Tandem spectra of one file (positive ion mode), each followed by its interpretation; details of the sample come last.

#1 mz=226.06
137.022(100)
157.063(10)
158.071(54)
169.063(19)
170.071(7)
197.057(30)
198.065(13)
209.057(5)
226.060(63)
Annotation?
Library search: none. No formula scored well.

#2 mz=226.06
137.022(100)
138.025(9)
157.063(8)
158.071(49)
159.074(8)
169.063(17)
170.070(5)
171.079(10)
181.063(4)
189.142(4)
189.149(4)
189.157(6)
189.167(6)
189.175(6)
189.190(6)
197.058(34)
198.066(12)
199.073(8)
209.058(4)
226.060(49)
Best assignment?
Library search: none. No formula scored well.

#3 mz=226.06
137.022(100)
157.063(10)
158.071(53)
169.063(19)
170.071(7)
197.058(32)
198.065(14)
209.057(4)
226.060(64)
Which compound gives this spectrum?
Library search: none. No formula scored well.

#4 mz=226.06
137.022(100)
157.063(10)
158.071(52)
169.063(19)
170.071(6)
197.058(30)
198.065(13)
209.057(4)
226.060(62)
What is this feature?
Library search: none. No formula scored well.

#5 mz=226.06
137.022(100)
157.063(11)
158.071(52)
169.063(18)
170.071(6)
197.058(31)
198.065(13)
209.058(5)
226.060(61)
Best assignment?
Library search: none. No formula scored well.

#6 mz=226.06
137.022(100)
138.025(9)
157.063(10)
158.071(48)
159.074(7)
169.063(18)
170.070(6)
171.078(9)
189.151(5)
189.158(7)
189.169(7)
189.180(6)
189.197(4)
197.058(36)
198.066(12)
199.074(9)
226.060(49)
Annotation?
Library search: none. No formula scored well.

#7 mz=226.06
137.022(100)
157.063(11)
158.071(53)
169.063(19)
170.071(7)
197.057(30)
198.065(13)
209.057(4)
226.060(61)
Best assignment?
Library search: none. No formula scored well.

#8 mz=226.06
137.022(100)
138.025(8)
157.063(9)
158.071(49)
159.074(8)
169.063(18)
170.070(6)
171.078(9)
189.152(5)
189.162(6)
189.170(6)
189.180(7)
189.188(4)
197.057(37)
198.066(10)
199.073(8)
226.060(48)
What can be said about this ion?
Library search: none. No formula scored well.

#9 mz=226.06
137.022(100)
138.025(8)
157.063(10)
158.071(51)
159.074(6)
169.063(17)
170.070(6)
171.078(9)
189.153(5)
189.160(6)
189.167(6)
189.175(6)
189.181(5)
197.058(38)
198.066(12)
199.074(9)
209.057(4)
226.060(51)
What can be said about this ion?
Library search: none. No formula scored well.

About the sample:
Instrument: LTQ Orbitrap
This injection: run type: standard; extract: 75% methanol with 0.1% formic acid; material: polyphenol standard compound
Title: MSn study of polyphenol standards
Accession: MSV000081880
